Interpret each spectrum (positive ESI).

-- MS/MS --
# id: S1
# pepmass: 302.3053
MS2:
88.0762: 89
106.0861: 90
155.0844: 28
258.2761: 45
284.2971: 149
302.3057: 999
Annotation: Likely formula C18H39NO2 ([M+H]+, ion C18H40NO2+). RT 6.4 min.

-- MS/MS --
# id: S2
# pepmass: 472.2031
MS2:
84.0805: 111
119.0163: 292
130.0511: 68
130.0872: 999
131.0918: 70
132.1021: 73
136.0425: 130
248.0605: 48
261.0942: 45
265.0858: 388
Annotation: Best ion formula, uncertain: C18H34NO13+. RT 0.3 min.
Fragment ions: 132.1021 C6H14NO2+ | 130.0872 C6H12NO2+ | 84.0805 C5H10N+

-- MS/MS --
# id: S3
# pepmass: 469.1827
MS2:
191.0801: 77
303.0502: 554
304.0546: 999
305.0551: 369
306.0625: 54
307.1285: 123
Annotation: Best ion formula, uncertain: C21H29N2O10+. This scan alone may not settle the call. RT 3.8 min.
Fragment ions: 307.1285 C15H19N2O5+ | 306.0625 C14H12NO7+ | 304.0546 C10H12N2O9+•

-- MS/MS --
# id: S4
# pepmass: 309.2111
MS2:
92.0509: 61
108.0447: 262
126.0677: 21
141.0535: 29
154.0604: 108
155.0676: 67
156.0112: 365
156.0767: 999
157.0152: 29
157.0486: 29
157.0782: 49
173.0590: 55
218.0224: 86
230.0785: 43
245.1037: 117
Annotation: Fragments with one fitting formula: 108.0447 C6H6NO+. RT 4.3 min.

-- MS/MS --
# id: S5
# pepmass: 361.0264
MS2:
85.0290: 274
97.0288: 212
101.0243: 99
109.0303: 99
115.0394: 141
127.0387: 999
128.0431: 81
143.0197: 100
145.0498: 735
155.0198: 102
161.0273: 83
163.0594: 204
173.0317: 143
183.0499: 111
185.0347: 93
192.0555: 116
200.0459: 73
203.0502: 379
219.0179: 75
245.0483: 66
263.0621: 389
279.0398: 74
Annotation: Reads as inorganic or metal-containing ion. This scan alone may not settle the call. RT 0.2 min.

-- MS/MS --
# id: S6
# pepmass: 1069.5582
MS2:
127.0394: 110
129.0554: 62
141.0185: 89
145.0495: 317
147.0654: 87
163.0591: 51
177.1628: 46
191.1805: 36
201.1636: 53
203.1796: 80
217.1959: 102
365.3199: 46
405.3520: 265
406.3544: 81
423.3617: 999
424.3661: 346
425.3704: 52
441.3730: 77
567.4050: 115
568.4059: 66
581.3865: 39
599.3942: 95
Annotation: [M+H]+ of C54H84O21; probably Soyasaponin bg, CC1=C(O)C(=O)CC(OC2CC(C)(C)CC3C4=CCC5C6(C)CCC(OC7OC(C(=O)O)C(O)C(O)C7OC7OC(CO)C(O)C(O)C7OC7OC(C)C(O)C(O)C7O)C(C)(CO)C6CCC5(C)C4(C)CCC23C)O1 or a near isomer. RT 6.1 min.
Fragment ions: 599.3942 C36H55O7+ | 441.3730 C30H49O2+ | 423.3617 C30H47O+ | 405.3520 C30H45+ | 365.3199 C27H41+ | 217.1959 C16H25+ | 203.1796 C15H23+ | 201.1636 C15H21+ | 147.0654 C6H11O4+ | 145.0495 C6H9O4+ | 141.0185 C6H5O4+ | 129.0554 C6H9O3+ | 127.0394 C6H7O3+
Possible structures for C54H84O21 [M+H]+ (probability): Soyasaponin bg, CC1=C(O)C(=O)CC(OC2CC(C)(C)CC3C4=CCC5C6(C)CCC(OC7OC(C(=O)O)C(O)C(O)C7OC7OC(CO)C(O)C(O)C7OC7OC(C)C(O)C(O)C7O)C(C)(CO)C6CCC5(C)C4(C)CCC23C)O1 (0.72) | none of these (0.28)

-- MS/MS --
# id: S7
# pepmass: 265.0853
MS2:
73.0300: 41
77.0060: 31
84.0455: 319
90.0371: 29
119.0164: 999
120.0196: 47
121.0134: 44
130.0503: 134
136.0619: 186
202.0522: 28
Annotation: Likely Glutamyl-S-methylcysteine, CSCC(NC(=O)CCC(N)C(=O)O)C(=O)O (C9H16N2O5S, [M+H]+). Likely class: Carboxylic acids and derivatives. RT 0.4 min.
Fragment ions: 130.0503 C5H8NO3+ | 121.0134 C3H5O5+ | 119.0164 C4H7O2S+ | 84.0455 C4H6NO+
Possible structures for C9H16N2O5S [M+H]+ (probability): Glutamyl-S-methylcysteine, CSCC(NC(=O)CCC(N)C(=O)O)C(=O)O (0.71) | none of these (0.29)

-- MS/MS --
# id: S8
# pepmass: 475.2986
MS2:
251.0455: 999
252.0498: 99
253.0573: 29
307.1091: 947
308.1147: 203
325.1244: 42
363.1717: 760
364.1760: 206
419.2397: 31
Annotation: Likely formula C28H43O4P ([M+H]+, ion C28H44O4P+). This scan alone may not settle the call. RT 8.2 min.
Fragment ions: 363.1717 C20H28O4P+ | 307.1091 C16H20O4P+
Possible structures for C28H43O4P [M+H]+ (probability): bis(2,4-ditert-butylphenyl) hydrogen phosphate, CC(C)(C)c1ccc(OP(=O)(O)Oc2ccc(C(C)(C)C)cc2C(C)(C)C)c(C(C)(C)C)c1 (0.36) | bis(2,6-ditert-butylphenyl) hydrogen phosphate, CC(C)(C)c1cccc(C(C)(C)C)c1OP(=O)(O)Oc1c(C(C)(C)C)cccc1C(C)(C)C (0.05) | bis(4-tert-butylphenyl) 2-ethylhexyl phosphate, CCCCC(CC)COP(=O)(Oc1ccc(C(C)(C)C)cc1)Oc1ccc(C(C)(C)C)cc1 (0.03) | CC(C)(C)CC(C)(C)c1ccc(OP(=O)(O)Oc2ccc(C(C)(C)CC(C)(C)C)cc2)cc1 (0.03) | none of these (0.53)

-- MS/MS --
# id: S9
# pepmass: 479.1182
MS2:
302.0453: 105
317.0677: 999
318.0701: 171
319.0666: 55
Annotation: Ion formula C22H23O12+; adduct and structure open. RT 2.9 min.

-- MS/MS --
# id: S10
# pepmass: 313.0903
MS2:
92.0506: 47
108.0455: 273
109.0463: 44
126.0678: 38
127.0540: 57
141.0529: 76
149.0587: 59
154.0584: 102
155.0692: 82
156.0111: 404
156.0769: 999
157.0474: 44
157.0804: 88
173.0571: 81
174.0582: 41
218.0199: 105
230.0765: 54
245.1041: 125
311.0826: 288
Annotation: Fragments with one fitting formula: 156.0769 C6H10N3O2+, 127.0540 C10H7+. RT 4.3 min.

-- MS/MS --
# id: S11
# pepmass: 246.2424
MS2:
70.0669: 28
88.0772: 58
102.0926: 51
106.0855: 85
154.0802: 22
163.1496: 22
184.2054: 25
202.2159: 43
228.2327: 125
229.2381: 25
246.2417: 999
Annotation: Ion formula C14H32NO2+; adduct and structure open. This scan alone may not settle the call. RT 5.1 min.
Fragment ions: 246.2417 C14H32NO2+ precursor | 228.2327 C14H30NO+ loss of H2O | 202.2159 C12H28NO+ loss of C2H4O | 184.2054 C12H26N+ loss of C2H6O2 | 106.0855 C4H12NO2+
Possible structures for C14H28O2 [M+NH4]+ (probability): Myristic acid, CCCCCCCCCCCCCC(=O)O (0.29) | none of these (0.71)

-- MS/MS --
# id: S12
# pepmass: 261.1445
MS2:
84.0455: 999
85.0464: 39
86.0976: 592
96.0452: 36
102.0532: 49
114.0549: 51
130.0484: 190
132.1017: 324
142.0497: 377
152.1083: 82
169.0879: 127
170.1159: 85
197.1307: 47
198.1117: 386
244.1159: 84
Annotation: [M+H]+ of C11H20N2O5; probably gamma-Glutamylleucine, CC(C)CC(NC(=O)CCC(N)C(=O)O)C(=O)O or a near isomer. Likely class: Carboxylic acids and derivatives. This scan alone may not settle the call. RT 1.0 min.
Fragment ions: 142.0497 C6H8NO3+ | 132.1017 C6H14NO2+ | 114.0549 C5H8NO2+ | 84.0455 C4H6NO+
Possible structures for C11H20N2O5 [M+H]+ (probability): gamma-Glutamylleucine, CC(C)CC(NC(=O)CCC(N)C(=O)O)C(=O)O (0.32) | gamma-Glu-Ile, CCC(C)C(NC(=O)CCC(N)C(=O)O)C(=O)O (0.09) | none of these (0.59)

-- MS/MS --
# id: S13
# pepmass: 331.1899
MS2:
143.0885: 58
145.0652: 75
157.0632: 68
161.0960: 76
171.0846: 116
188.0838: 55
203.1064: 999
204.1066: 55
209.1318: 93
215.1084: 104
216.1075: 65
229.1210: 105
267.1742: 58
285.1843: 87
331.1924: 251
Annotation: [M+H]+ of C20H26O4; a weak lead is 15-Hydroxy-7-oxodehydroabietic acid, CC(C)(O)c1ccc2c(c1)C(=O)CC1C(C)(C(=O)O)CCCC21C or something close to it. RT 5.4 min.
Fragment ions: 331.1924 C20H27O4+ precursor | 285.1843 C19H25O2+ loss of CH2O2 | 267.1742 C19H23O+ loss of CH2O2 + H2O | 203.1064 C13H15O2+ | 161.0960 C11H13O+ | 145.0652 C10H9O+
Possible structures for C20H26O4 [M+H]+ (probability): 15-Hydroxy-7-oxodehydroabietic acid, CC(C)(O)c1ccc2c(c1)C(=O)CC1C(C)(C(=O)O)CCCC21C (0.39) | none of these (0.61)

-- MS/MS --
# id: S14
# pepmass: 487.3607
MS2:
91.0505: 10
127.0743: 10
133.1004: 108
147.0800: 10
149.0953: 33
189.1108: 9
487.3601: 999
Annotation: Likely formula C25H52O7 ([M+Na]+, ion C25H52NaO7+). This ion alone may not settle the call. RT 8.1 min.
Fragment ions: 487.3601 C25H52NaO7+ precursor | 147.0800 C10H11O+ | 133.1004 C10H13+

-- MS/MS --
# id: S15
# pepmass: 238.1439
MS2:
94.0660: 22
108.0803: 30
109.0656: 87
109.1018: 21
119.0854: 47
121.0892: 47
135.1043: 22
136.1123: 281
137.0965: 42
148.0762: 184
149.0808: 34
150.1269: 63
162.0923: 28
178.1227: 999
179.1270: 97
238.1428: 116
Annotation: Likely formula C13H19NO3 ([M+H]+, ion C13H20NO3+). RT 5.4 min.
Fragment ions: 238.1428 C13H20NO3+ precursor | 178.1227 C11H16NO+ loss of C2H4O2 | 148.0762 C9H10NO+ loss of C4H10O2 | 137.0965 C9H13O+ | 136.1123 C9H14N+ | 119.0854 C9H11+ | 109.0656 C7H9O+

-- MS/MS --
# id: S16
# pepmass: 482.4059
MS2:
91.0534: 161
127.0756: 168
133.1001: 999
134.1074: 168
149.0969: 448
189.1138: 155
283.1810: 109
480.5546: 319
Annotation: Best ion formula, uncertain: C25H56NO7+. This scan alone may not settle the call. RT 8.2 min.

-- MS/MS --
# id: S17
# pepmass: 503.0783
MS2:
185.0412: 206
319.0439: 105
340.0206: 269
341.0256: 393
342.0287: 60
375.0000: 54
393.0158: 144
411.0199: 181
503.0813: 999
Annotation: Ion formula C21H20NaO13+; adduct and structure open. RT 3.6 min.

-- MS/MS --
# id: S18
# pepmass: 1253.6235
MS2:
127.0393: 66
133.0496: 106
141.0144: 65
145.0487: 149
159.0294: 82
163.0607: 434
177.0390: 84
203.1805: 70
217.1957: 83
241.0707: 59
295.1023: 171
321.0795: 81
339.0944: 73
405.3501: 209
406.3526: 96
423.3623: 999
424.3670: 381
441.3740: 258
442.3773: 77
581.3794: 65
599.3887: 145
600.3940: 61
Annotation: [M+H]+ of C59H96O28; a weak lead is CC1(C)CC(OC2OCC(O)C(O)C2OC2OC(CO)C(O)C(O)C2O)C2(C)CCC3(C)C(=CCC4C5(C)CCC(OC6OC(C(=O)O)C(O)C(O)C6OC6OC(CO)C(O)C(O)C6OC6OC(CO)C(O)C(O)C6O)C(C)(CO)C5CCC43C)C2C1 or something close to it. RT 4.5 min.
Fragment ions: 441.3740 C30H49O2+ | 423.3623 C30H47O+ | 295.1023 C11H19O9+ | 241.0707 C11H13O6+ | 217.1957 C16H25+ | 203.1805 C15H23+ | 177.0390 C6H9O6+ | 163.0607 C6H11O5+ | 159.0294 C6H7O5+ | 133.0496 C5H9O4+ | 127.0393 C6H7O3+

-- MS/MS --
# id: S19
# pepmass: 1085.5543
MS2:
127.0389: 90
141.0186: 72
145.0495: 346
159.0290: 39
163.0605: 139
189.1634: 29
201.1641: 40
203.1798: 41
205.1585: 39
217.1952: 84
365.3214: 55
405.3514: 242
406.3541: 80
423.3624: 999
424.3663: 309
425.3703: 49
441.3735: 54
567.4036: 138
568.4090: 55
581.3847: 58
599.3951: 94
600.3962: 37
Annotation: [M+H]+ of C54H84O22; probably CC1=C(O)C(=O)CC(OC2CC(C)(C)CC3C4=CCC5C6(C)CCC(OC7OC(C(=O)O)C(O)C(O)C7OC7OC(CO)C(O)C(O)C7OC7OC(CO)C(O)C(O)C7O)C(C)(CO)C6CCC5(C)C4(C)CCC23C)O1 or a near isomer. Likely class: Prenol lipids. RT 6.0 min.
Fragment ions: 599.3951 C36H55O7+ | 441.3735 C30H49O2+ | 423.3624 C30H47O+ | 405.3514 C30H45+ | 365.3214 C27H41+ | 217.1952 C16H25+ | 203.1798 C15H23+ | 163.0605 C6H11O5+ | 145.0495 C6H9O4+ | 141.0186 C6H5O4+ | 127.0389 C6H7O3+
Possible structures for C54H84O22 [M+H]+ (probability): CC1=C(O)C(=O)CC(OC2CC(C)(C)CC3C4=CCC5C6(C)CCC(OC7OC(C(=O)O)C(O)C(O)C7OC7OC(CO)C(O)C(O)C7OC7OC(CO)C(O)C(O)C7O)C(C)(CO)C6CCC5(C)C4(C)CCC23C)O1 (0.70) | CC1=C(O)C(=O)CC(OC23CCC(C)(C)CC2C2=CCC4C5(C)CCC(OC6OC(C(=O)O)C(O)C(O)C6OC6OC(CO)C(O)C(O)C6OC6OC(CO)C(O)C(O)C6O)C(C)(CO)C5CCC4(C)C2(C)CC3C)O1 (0.07) | none of these (0.23)

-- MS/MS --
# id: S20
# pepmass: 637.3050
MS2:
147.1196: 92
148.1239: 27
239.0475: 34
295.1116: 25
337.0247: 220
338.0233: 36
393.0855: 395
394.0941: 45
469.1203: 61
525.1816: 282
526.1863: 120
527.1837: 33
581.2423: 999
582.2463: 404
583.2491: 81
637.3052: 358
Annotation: Best ion formula, uncertain: C33H51O8P2+. RT 8.8 min.
Fragment ions: 637.3052 C33H51O8P2+ precursor | 581.2423 C29H43O8P2+ loss of C4H8 | 525.1816 C25H35O8P2+ | 469.1203 C21H27O8P2+ | 393.0855 C15H23O8P2+ | 337.0247 C11H15O8P2+
Possible structures for C33H50O8P2 [M+H]+ (probability): CC(C)(C)c1ccc(OP2(=O)OCC3(CO2)COP(=O)(Oc2ccc(C(C)(C)C)cc2C(C)(C)C)OC3)c(C(C)(C)C)c1 (0.47) | none of these (0.53)

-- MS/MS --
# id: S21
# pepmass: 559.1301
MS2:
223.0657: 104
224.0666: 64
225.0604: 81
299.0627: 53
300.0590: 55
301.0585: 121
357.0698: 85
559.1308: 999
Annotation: Reads as siloxane background ion. This scan alone may not settle the call. RT 9.0 min.

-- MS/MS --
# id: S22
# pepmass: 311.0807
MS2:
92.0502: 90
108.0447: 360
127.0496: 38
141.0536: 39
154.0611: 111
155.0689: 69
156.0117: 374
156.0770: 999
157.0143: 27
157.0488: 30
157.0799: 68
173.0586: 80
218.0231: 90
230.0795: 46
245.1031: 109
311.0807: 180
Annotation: Likely Sulfadimethoxine, COc1cc(NS(=O)(=O)c2ccc(N)cc2)nc(OC)n1 (C12H14N4O4S, [M+H]+). RT 4.3 min.
Fragment ions: 311.0807 C12H15N4O4S+ precursor | 245.1031 C12H13N4O2+ loss of H2O2S | 218.0231 C6H8N3O4S+ loss of C6H7N | 156.0770 C6H10N3O2+ | 156.0117 C6H6NO2S+ | 154.0611 C6H8N3O2+ | 108.0447 C6H6NO+ | 92.0502 C6H6N+
Possible structures for C12H14N4O4S [M+H]+ (probability): Sulfadimethoxine, COc1cc(NS(=O)(=O)c2ccc(N)cc2)nc(OC)n1 (0.79) | sulphamoprine, COc1cc(OC)nc(NS(=O)(=O)c2ccc(N)cc2)n1 (0.09) | Sulfadoxine, COc1ncnc(NS(=O)(=O)c2ccc(N)cc2)c1OC (0.05) | none of these (0.07)

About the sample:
Source given for the study: food metagenome
Instrument: maXis
Material: Black_brown_or_Bayo_beans_dry_cooked_NS_as_to_fat_added_in_cooking
Setting: solid material, frozen
Food category: food_source_plant
Method: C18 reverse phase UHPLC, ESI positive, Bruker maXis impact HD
Extract: ethanol-water (19:1)
Data set: GFOP - Food - Beverage - Data set 1
